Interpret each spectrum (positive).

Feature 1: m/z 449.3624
**+++, over 33%** 153.0549 [C8H9O3+],151.0756 [C9H11O2+]
**++, 8 to 33%** 137.0600 [C8H9O2+],403.3209 [C26H43O3+ loss of C2H6O],177.0912 [C11H13O2+],81.0701 [C6H9+],191.1068 [C12H15O2+],95.0856 [C7H11+],177.0547 [C10H9O3+],109.1014 [C8H13+],152.0790
**+, up to 8%** 107.0859 [C8H11+],91.8925,89.0600,404.3214,83.0858 [C6H11+],89.0421,123.0806 [C8H11O+],121.1016,71.0859 [C5H11+],154.0584,205.1224 [C13H17O2+],74.0968,141.0547 [C7H9O3+],307.2249,165.0910 [C10H13O2+],82.0734,218.1550
Annotation: Best ion formula, uncertain: C28H49O4+. Estimated probability 0.84. Eluted at 368 s.
Chance of each structure for C28H48O4 [M+H]+: 10% Typhasterol, CC(C)C(C)C(O)C(O)C(C)C1CCC2C3CC(=O)C4CC(O)CCC4(C)C3CCC12C | 90% not listed

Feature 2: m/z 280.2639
**+++, over 33%** 280.2639 [C18H34NO+ precursor]
**++, 8 to 33%** 225.1026,81.0701 [C6H9+ loss of C12H25NO]
**+, up to 8%** 57.0704 [C4H9+],109.1013 [C8H13+ loss of C10H21NO],69.0702 [C5H9+],95.0856 [C7H11+ loss of C11H23NO],83.0857 [C6H11+ loss of C12H23NO],97.0650 [C6H9O+ loss of C12H25N],135.1168 [C10H15+ loss of C8H19NO],97.1013 [C7H13+ loss of C11H21NO],123.1171 [C9H15+ loss of C9H19NO],93.0700 [C7H9+ loss of C11H25NO],101.0596,71.0859 [C5H11+],150.0275,239.1170,107.0854 [C8H11+ loss of C10H23NO],238.1103,98.0604 [C5H8NO+ loss of C13H26],100.0759 [C5H10NO+ loss of C13H24],90.9767,105.0335,119.0859 [C9H11+ loss of C9H23NO],144.1810,251.9007,82.9453,109.0098
Annotation: Best ion formula, uncertain: C18H34NO+. Estimated probability 0.84. Eluted at 355 s.

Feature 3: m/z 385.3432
**+++, over 33%** 104.1071 [C5H14NO+],168.0532,367.3331 [C22H43N2O2+ loss of H2O],109.1013 [C8H13+]
**++, 8 to 33%** 95.0857 [C7H11+],157.1341 [C8H17N2O+],166.0615,81.0701 [C6H9+],91.8914,109.0649 [C7H9O+],123.1171 [C9H15+],121.1012,135.1170 [C10H15+],167.0454,114.0916 [C6H12NO+],107.0855 [C8H11+],69.0702 [C5H9+],97.0650 [C6H9O+],83.0859 [C6H11+],368.3369,93.0700 [C7H9+],151.0505,57.0704 [C4H9+],124.0758 [C7H10NO+],149.1329 [C11H17+]
**+, up to 8%** 122.0815 [C4H12NO3+],207.1014,351.2919
Annotation: Best ion formula, uncertain: C22H45N2O3+. Estimated probability 0.56. Eluted at 344 s.

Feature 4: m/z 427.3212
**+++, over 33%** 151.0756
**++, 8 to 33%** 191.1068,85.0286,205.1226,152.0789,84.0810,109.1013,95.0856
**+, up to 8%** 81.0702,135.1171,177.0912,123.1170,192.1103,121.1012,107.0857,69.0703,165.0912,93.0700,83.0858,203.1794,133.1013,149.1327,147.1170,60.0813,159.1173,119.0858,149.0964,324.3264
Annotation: Fragments with one fitting formula: 151.0756 C9H11O2+, 135.1171 C10H15+, 123.1170 C9H15+, 109.1013 C8H13+, 95.0856 C7H11+, 85.0286 C4H5O2+, 84.0810 C5H10N+, 81.0702 C6H9+. Commonly read as 85.0286 (the acylcarnitine marker), though other structures fit. Eluted at 347 s.

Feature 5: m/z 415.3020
**+++, over 33%** 167.0705,415.3034 [C21H44NaO6+ precursor],81.0702 [C6H9+],135.1170 [C10H15+],115.0368 [C3H8NaO3+]
**++, 8 to 33%** 107.0857 [C8H11+],95.0856 [C7H11+],127.0756 [C7H11O2+],93.0701 [C7H9+],119.0858 [C9H11+],109.1013 [C8H13+],121.1014,133.1014 [C10H13+],85.0650 [C5H9O+],177.1277 [C12H17O+],159.1171 [C12H15+],149.1326 [C11H17+],123.1170 [C9H15+],207.1015,205.0862,213.1646 [C16H21+],168.0741,133.0650 [C9H9O+],233.1178
**+, up to 8%** 195.1380 [C12H19O2+],109.0649 [C7H9O+],79.0545 [C6H7+],147.1169 [C11H15+]
Annotation: Likely formula C21H44O6 ([M+Na]+, ion C21H44NaO6+). This scan alone may not settle the call. Estimated probability 0.79. Eluted at 316 s.

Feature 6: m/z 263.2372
**+++, over 33%** 81.0702 [C6H9+ loss of C12H22O],95.0857 [C7H11+ loss of C11H20O],263.2372 [C18H31O+ precursor],109.1013 [C8H13+ loss of C10H18O],67.0547 [C5H7+ loss of C13H24O],229.1438,121.1013,123.1170 [C9H15+ loss of C9H16O]
**++, 8 to 33%** 245.2268 [C18H29+ loss of H2O],93.0700 [C7H9+ loss of C11H22O],133.1015 [C10H13+ loss of C8H18O],161.1327 [C12H17+ loss of C6H14O],128.9537,83.0858 [C6H11+ loss of C12H20O],137.1328 [C10H17+ loss of C8H14O],135.1171 [C10H15+ loss of C8H16O],79.0545 [C6H7+ loss of C12H24O],151.1482 [C11H19+ loss of C7H12O],246.2308,173.1176,155.1068,107.0857 [C8H11+ loss of C10H20O],147.1169 [C11H15+ loss of C7H16O],175.1485 [C13H19+ loss of C5H12O],69.0703 [C5H9+ loss of C13H22O],57.0704 [C4H9+],97.0649 [C6H9O+ loss of C12H22],119.0858 [C9H11+ loss of C9H20O]
Annotation: The ion is C18H31O+. Likely class: Fatty Acyls. Estimated probability 1.00. Eluted at 365 s.

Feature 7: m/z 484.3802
**+++, over 33%** 165.0913 [C10H13O2+],217.1226 [C14H17O2+]
**++, 8 to 33%** 95.0857 [C7H11+],81.0701 [C6H9+],155.0106,109.1014 [C8H13+],313.2750 [C19H37O3+ loss of C12H13N],205.1226 [C13H17O2+],135.1170 [C10H15+],231.1381 [C15H19O2+],62.0605 [C2H8NO+],69.0703 [C5H9+],121.1013,107.0856 [C8H11+],166.0946,423.3256 [C29H43O2+ loss of C2H7NO],57.0704 [C4H9+],123.0804 [C8H11O+],149.1328 [C11H17+],177.0914 [C11H13O2+],189.0912 [C12H13O2+]
**+, up to 8%** 123.1171 [C9H15+],137.0961 [C9H13O+],133.1014 [C10H13+],151.0755 [C9H11O2+],218.1258,147.1171 [C11H15+],203.1074 [C13H15O2+]
Annotation: Best ion formula, uncertain: C31H50NO3+. Estimated probability 0.67. Eluted at 348 s.

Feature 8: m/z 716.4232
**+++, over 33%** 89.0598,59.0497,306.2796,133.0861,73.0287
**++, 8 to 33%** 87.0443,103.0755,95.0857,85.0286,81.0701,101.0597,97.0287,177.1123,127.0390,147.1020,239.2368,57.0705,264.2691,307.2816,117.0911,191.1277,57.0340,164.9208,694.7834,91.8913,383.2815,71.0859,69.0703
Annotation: Formula candidates: C36H62NO13+ (96% of fragment height). If right, neutral C36H58O13, [M+NH4]+. If C36H62NO13+: main product ions: 306.2796 C20H36NO+, 264.2691 C18H34N+, 239.2368 C16H31O+, 191.1277 C9H19O4+, 177.1123 C8H17O4+, 147.1020 C7H15O3+, 133.0861 C6H13O3+, 127.0390 C6H7O3+, 117.0911 C6H13O2+, 103.0755 C5H11O2+, 101.0597 C5H9O2+, 97.0287 C5H5O2+, 95.0857 C7H11+, 89.0598 C4H9O2+, 87.0443 C4H7O2+, 85.0286 C4H5O2+, 81.0701 C6H9+, 73.0287 C3H5O2+, 71.0859 C5H11+, 69.0703 C5H9+, 59.0497 C3H7O+, 57.0705 C4H9+, 57.0340 C3H5O+. Eluted at 372 s.

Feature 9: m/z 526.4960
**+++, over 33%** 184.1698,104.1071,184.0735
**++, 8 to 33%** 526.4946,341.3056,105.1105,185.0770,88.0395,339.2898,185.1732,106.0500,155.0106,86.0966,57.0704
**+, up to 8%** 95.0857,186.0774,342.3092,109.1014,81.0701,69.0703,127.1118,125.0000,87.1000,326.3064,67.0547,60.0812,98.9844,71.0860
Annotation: Fragments with one fitting formula: 127.1118 C8H15O+, 109.1014 C8H13+, 106.0500 C3H8NO3+, 104.1071 C5H14NO+, 95.0857 C7H11+, 88.0395 C3H6NO2+, 86.0966 C5H12N+, 81.0701 C6H9+, 69.0703 C5H9+, 57.0704 C4H9+. Commonly read as 104.1071 (choline), though other structures fit. Eluted at 341 s.

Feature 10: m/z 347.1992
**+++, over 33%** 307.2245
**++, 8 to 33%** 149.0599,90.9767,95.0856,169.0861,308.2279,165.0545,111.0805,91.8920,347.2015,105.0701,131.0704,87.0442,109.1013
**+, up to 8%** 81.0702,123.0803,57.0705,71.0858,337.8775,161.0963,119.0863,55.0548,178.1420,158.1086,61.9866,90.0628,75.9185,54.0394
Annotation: Best ion formula, uncertain: C19H32KO3+. This ion alone may not settle the call. Eluted at 376 s.

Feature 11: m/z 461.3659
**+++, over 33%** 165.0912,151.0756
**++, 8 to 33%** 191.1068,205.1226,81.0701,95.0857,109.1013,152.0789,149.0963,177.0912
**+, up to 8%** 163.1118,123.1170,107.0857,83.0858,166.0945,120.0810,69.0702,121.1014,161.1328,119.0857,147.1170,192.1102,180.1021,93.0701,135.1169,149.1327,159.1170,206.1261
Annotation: Fragments with one fitting formula: 163.1118 C11H15O+, 161.1328 C12H17+, 151.0756 C9H11O2+, 149.0963 C10H13O+, 147.1170 C11H15+, 123.1170 C9H15+, 120.0810 C8H10N+, 119.0857 C9H11+, 109.1013 C8H13+, 107.0857 C8H11+, 95.0857 C7H11+, 83.0858 C6H11+, 81.0701 C6H9+, 69.0702 C5H9+. Formula candidates: C26H53O4S+ (88% of fragment height). Eluted at 354 s.

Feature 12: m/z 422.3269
**+++, over 33%** 309.2580 [C23H33+ loss of C2H11NO4],355.2636 [C24H35O2+ loss of CH9NO2],373.2741 [C24H37O3+ loss of CH7NO],405.3006 [C25H41O4+ loss of NH3],145.1014 [C11H13+],85.0286 [C4H5O2+]
**++, 8 to 33%** 310.2616,337.2527 [C24H33O+ loss of CH11NO3],369.2791 [C25H37O2+ loss of 2 H2O + NH3],356.2666,374.2777,149.1327 [C11H17+],215.1798 [C16H23+],95.0856 [C7H11+],109.1014 [C8H13+],213.1642 [C16H21+],406.3036,107.0857 [C8H11+],81.0701 [C6H9+],147.1172 [C11H15+],121.1015,201.1640 [C15H21+],199.1484 [C15H19+],159.1171 [C12H15+],149.0965 [C10H13O+]
**+, up to 8%** 93.0700 [C7H9+],119.0855 [C9H11+],163.1483 [C12H19+]
Annotation: Likely methyl (3alpha)-3-hydroxy-12-oxocholan-24-oate, COC(=O)CCC(C)C1CCC2C3CCC4CC(O)CCC4(C)C3CC(=O)C12C or a close isomer (C25H40O4, [M+NH4]+). Estimated probability 0.79. Eluted at 320 s.
Chance of each structure for C25H40O4 [M+NH4]+: 24% methyl (3alpha)-3-hydroxy-12-oxocholan-24-oate, COC(=O)CCC(C)C1CCC2C3CCC4CC(O)CCC4(C)C3CC(=O)C12C | 13% COC1CCC2(C)C(CCC3C2CC(=O)C2(C)C(C(C)CCC(=O)O)CCC32)C1 | 63% not listed

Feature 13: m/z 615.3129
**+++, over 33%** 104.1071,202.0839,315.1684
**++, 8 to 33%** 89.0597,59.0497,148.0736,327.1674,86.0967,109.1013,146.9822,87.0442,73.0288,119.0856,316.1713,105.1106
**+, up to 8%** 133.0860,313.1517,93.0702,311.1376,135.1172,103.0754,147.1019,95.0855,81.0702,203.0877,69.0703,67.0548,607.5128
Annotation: Fragments with one fitting formula: 147.1019 C7H15O3+, 135.1172 C10H15+, 133.0860 C6H13O3+, 119.0856 C9H11+, 109.1013 C8H13+, 104.1071 C5H14NO+, 103.0754 C5H11O2+, 95.0855 C7H11+, 93.0702 C7H9+, 89.0597 C4H9O2+, 87.0442 C4H7O2+, 86.0967 C5H12N+, 81.0702 C6H9+, 73.0288 C3H5O2+, 69.0703 C5H9+, 67.0548 C5H7+, 59.0497 C3H7O+. Commonly read as 104.1071 (choline), 89.0597 (polyethylene glycol unit), though other structures fit. Formula candidates: C29H47N2O12+ (89% of fragment height). Eluted at 338 s.

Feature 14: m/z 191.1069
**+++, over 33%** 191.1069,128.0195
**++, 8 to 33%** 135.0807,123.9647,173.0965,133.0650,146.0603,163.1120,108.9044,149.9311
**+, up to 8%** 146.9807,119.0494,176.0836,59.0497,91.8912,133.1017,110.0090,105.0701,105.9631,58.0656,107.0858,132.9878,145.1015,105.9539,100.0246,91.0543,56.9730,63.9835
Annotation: The ion is C12H15O2+. Eluted at 381 s.

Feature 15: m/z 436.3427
**+++, over 33%** 131.0858 [C10H11+],93.0700 [C7H9+],81.0701 [C6H9+],91.0544 [C7H7+],67.0546 [C5H7+],95.0857 [C7H11+],119.0858 [C9H11+],117.0700 [C9H9+],133.1013 [C10H13+],145.1014 [C11H13+],79.0545 [C6H7+],105.0701 [C8H9+],171.1170 [C13H15+],121.1013,143.0858 [C11H11+],107.0856 [C8H11+],57.0340 [C3H5O+],123.0442 [C7H7O2+],129.0700 [C10H9+],157.1014 [C12H13+],109.1014 [C8H13+],159.1170 [C12H15+],147.1171 [C11H15+],173.1328 [C13H17+],185.1327 [C14H17+],69.0703 [C5H9+]
**++, 8 to 33%** 89.0599,175.1482 [C13H19+]
Annotation: A weak lead: MG 23:5, C26H42O4, [M+NH4]+. Estimated probability 0.64. Eluted at 362 s.

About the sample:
Organism or sample type: Mus musculus
Instrument: Q Exactive
Material: feces
Method: C18 positive mode DDA Q Exactive
Dataset: Maternal Infant Mouse Antibiotics
